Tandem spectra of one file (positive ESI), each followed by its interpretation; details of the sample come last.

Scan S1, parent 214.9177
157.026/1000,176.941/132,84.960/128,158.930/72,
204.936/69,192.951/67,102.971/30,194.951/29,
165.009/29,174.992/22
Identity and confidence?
Reads as inorganic or metal-containing ion. Confidence 0.80. Retention time: 1.4 min.

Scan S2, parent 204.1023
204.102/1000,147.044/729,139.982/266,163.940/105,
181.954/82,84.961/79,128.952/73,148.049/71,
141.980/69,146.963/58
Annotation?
Ion formula probably C12H14NO2+. Confidence 0.82. Retention time: 1.3 min.
Assigned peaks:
  147.044: C9H7O2+
  204.102: C12H14NO2+ precursor

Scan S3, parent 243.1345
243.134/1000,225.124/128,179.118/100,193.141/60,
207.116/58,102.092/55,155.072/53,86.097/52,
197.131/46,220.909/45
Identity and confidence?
C11H19N2O4+; most likely C11H18N2O4 as [M+H]+. No structure assigned. A better scan would help confirm this. Confidence 0.90. Retention time: 1.1 min.
Assigned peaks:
  86.097: C5H12N+
  102.092: C5H12NO+
  155.072: C11H9N+•
  179.118: C10H15N2O+
  225.124: C11H17N2O3+
  243.134: C11H19N2O4+ precursor

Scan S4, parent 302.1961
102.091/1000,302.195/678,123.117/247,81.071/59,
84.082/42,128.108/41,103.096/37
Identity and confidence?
Ion formula probably C15H28NO5+. A better scan would help confirm this. Confidence 0.80. Retention time: 0.8 min.
Assigned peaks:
  81.071: C6H9+
  84.082: C5H10N+
  102.091: C5H12NO+
  123.117: C9H15+
  302.195: C15H28NO5+ precursor

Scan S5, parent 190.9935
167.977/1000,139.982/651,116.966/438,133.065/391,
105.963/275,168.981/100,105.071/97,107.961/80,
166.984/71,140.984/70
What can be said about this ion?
Reads as inorganic or metal-containing ion. Confidence 0.80. Retention time: 1.3 min.

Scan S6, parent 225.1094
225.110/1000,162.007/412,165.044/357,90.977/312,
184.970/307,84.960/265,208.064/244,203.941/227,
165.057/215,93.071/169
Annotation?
Unknown. Retention time: 1.2 min.

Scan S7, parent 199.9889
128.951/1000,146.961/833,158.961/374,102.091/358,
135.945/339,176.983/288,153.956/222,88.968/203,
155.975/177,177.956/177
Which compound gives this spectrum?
Reads as inorganic or metal-containing ion. Confidence 0.80. Retention time: 1.4 min.

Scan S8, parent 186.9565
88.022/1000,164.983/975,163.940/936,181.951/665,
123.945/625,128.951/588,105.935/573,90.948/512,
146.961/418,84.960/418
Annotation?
Reads as inorganic or metal-containing ion. Confidence 0.80. Retention time: 1.2 min.

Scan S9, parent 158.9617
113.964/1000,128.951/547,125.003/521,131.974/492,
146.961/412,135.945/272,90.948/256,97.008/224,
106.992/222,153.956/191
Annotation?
Reads as inorganic or metal-containing ion. Confidence 0.80. Retention time: 1.4 min.

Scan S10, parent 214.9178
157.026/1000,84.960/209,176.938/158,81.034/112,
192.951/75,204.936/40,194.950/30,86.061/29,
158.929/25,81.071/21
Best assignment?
Reads as inorganic or metal-containing ion. Confidence 0.80. Retention time: 0.9 min.

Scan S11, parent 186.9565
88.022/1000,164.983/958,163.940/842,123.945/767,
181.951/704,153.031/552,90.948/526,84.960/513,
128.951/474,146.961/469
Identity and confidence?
Reads as inorganic or metal-containing ion. Confidence 0.80. Retention time: 0.9 min.

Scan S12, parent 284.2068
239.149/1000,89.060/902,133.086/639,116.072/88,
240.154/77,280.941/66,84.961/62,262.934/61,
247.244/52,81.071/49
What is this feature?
Tentatively 3,6,9,12,15-Pentaoxaheptadecan-1-ol, CCOCCOCCOCCOCCOCCO (C12H26O6, [M+NH4]+). Likely class: Organooxygen compounds. Confidence 0.53. Retention time: 0.9 min.
Assigned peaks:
  81.071: C6H9+
  89.060: C4H9O2+
  133.086: C6H13O3+
  239.149: C10H23O6+
Structure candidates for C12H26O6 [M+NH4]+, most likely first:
  3,6,9,12,15-Pentaoxaheptadecan-1-ol, CCOCCOCCOCCOCCOCCO, p=0.53
  other, p=0.47

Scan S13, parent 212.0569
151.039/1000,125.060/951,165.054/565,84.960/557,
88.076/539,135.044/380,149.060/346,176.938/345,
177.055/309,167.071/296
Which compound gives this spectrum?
Ion formula probably C9H10NO5+. A better scan would help confirm this. Retention time: 0.9 min.

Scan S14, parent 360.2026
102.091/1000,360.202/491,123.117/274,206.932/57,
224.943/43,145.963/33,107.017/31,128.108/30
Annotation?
C17H30NO7+; most likely C17H29NO7 as [M+H]+. No structure assigned. Confidence 0.90. Retention time: 1.3 min.
Assigned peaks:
  102.091: C5H12NO+
  123.117: C9H15+
  360.202: C17H30NO7+ precursor
Structure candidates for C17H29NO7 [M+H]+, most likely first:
  CC1(C)CC(OC(=O)CC(CC(=O)O)C(=O)O)CC(C)(C)N1CCO (in silico), p=0.13
  other, p=0.87

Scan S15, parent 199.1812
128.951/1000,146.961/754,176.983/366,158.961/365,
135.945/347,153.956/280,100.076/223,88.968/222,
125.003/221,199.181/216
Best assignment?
Ion formula probably C11H23N2O+. The call may need more than this one scan. Some main peaks are unassigned, so the spectrum may be mixed. Retention time: 1.2 min.

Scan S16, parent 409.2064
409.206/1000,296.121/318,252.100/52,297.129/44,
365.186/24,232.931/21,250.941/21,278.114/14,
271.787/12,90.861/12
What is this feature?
Ion formula probably C17H30N4NaO6+. Confidence 0.83. Retention time: 1.3 min.
Assigned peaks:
  296.121: C11H19N3NaO5+
  409.206: C17H30N4NaO6+ precursor

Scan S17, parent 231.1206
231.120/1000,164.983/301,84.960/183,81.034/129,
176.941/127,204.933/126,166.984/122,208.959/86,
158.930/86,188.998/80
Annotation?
Unknown. Retention time: 1.2 min.

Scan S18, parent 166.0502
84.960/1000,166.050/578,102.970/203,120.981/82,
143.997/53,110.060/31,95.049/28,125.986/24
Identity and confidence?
Reads as calcium adduct ion (CaC2H12N3O3+). Confidence 0.59. Retention time: 1.4 min.

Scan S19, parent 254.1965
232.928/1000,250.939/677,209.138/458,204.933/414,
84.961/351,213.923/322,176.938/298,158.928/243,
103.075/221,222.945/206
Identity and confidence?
Ion formula probably C11H28NO5+. A better scan would help confirm this. Some main peaks are unassigned, so the spectrum may be mixed. Retention time: 1.3 min.

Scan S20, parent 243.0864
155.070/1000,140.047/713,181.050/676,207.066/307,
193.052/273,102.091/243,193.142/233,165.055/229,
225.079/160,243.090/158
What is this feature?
Tentatively 2,3-dihydroxy-1-(4-hydroxy-3,5-dimethoxyphenyl)propan-1-one, COc1cc(C(=O)C(O)CO)cc(OC)c1O (C11H14O6, [M+H]+). A better scan would help confirm this. Confidence 0.51. Retention time: 1.2 min.
Assigned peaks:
  140.047: C7H8O3+•
  155.070: C8H11O3+
  165.055: C9H9O3+
  181.050: C9H9O4+
  207.066: C11H11O4+
Structure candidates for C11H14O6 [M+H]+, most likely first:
  2,3-dihydroxy-1-(4-hydroxy-3,5-dimethoxyphenyl)propan-1-one, COc1cc(C(=O)C(O)CO)cc(OC)c1O, p=0.51
  methyl 2-hydroxy-2-(4-hydroxy-3,5-dimethoxyphenyl)acetate, COC(=O)C(O)c1cc(OC)c(O)c(OC)c1, p=0.03
  syringylglycerol, COc1cc(C(=O)OCCO)cc(OC)c1O, p=0.03
  other, p=0.43

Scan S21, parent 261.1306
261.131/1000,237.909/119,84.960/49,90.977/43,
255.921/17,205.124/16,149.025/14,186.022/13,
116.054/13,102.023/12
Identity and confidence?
Ion formula C10H22NaO6+; adduct and structure open. Another ion of the same compound would help confirm this. Retention time: 0.9 min.

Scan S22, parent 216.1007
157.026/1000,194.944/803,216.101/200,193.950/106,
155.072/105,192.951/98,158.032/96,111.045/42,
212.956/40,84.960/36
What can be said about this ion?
Ion formula probably C11H15NNaO2+. Another ion of the same compound would help confirm this. Retention time: 0.9 min.

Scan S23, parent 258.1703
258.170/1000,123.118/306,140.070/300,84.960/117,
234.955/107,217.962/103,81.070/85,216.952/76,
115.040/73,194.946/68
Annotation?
Ion formula C13H24NO4+; adduct and structure open. A better scan would help confirm this. Retention time: 0.9 min.

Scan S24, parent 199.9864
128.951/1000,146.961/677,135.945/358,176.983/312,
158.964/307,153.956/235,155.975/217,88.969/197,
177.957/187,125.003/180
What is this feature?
Reads as inorganic or metal-containing ion. Confidence 0.80. Retention time: 1.2 min.

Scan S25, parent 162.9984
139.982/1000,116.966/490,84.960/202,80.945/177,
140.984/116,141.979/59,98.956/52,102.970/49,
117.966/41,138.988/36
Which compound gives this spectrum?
Reads as inorganic or metal-containing ion. Confidence 0.80. Retention time: 1.1 min.

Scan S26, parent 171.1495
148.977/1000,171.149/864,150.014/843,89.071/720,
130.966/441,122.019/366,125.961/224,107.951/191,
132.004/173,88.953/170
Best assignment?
Ion formula probably C9H19N2O+. A better scan would help confirm this. Some main peaks are unassigned, so the spectrum may be mixed. Retention time: 1.0 min.

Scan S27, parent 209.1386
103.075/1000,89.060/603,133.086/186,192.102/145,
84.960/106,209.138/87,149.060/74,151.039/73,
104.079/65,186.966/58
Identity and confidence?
Tentatively COCCOCCOCCOCCO (C9H20O5, [M+H]+). A better scan would help confirm this. Confidence 0.63. Retention time: 1.3 min.
Assigned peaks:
  89.060: C4H9O2+
  103.075: C5H11O2+
  133.086: C6H13O3+
  209.138: C9H21O5+ precursor
Structure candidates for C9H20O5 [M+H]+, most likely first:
  COCCOCCOCCOCCO, p=0.63
  other, p=0.37

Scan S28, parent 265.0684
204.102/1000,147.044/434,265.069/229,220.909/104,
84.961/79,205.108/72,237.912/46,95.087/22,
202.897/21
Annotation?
Ion formula C11H14NaO6+; adduct and structure open. Another ion of the same compound would help confirm this. Some main peaks are unassigned, so the spectrum may be mixed. Retention time: 1.3 min.

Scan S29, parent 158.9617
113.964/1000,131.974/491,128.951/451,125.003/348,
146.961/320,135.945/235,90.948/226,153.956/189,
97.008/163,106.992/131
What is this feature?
Reads as inorganic or metal-containing ion. Confidence 0.80. Retention time: 0.9 min.

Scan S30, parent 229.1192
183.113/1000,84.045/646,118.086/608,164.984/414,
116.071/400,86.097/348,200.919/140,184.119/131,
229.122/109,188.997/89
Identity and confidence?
Tentatively Pyroglutamylvaline, CC(C)C(NC(=O)C1CCC(=O)N1)C(=O)O or a related isomer (C10H16N2O4, [M+H]+). Likely class: Carboxylic acids and derivatives. Confidence 0.60. Retention time: 1.0 min.
Assigned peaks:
  84.045: C4H6NO+
  86.097: C5H12N+
  116.071: C5H10NO2+
  118.086: C5H12NO2+
  183.113: C9H15N2O2+
Structure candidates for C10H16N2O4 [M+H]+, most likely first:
  Pyroglutamylvaline, CC(C)C(NC(=O)C1CCC(=O)N1)C(=O)O, p=0.60
  3-(3,6-dioxo-5-propan-2-ylpiperazin-2-yl)propanoic acid, CC(C)C1NC(=O)C(CCC(=O)O)NC1=O, p=0.04
  other, p=0.36

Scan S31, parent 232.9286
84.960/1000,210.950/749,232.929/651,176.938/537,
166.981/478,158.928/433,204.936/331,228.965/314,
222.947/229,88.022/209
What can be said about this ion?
Reads as inorganic or metal-containing ion. Confidence 0.80. Retention time: 1.4 min.

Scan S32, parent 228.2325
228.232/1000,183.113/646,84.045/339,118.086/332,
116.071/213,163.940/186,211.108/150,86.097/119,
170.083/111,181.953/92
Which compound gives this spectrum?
Ion formula probably C14H30NO+. A better scan would help confirm this. Retention time: 0.9 min.

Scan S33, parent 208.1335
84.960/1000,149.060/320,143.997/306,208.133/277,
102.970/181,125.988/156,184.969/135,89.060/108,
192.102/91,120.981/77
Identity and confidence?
Ion formula probably C12H18NO2+. Some main peaks are unassigned, so the spectrum may be mixed. Retention time: 1.0 min.

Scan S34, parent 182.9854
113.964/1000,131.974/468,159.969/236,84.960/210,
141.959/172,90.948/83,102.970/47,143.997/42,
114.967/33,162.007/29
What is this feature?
Reads as inorganic or metal-containing ion. Confidence 0.80. Retention time: 1.3 min.

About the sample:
Sample origin: Zea mays
Instrument: Q-Exactive
Preparation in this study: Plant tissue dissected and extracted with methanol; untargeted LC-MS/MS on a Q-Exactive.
This injection: treatment: untreated control; material: corn plant tissue; extract: methanol
Dataset: Corn-Bacillus Interaction V
Tags: Metabolomics, LC-MS/MS, Corn, Plant Microbe interaction
